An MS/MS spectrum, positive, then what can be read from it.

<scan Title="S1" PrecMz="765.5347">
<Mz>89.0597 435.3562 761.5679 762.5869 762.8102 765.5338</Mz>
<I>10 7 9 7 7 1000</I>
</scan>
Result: Tentative composition C38H78NaO13+. This ion alone may not settle the call. Eluted at 7.0 min.
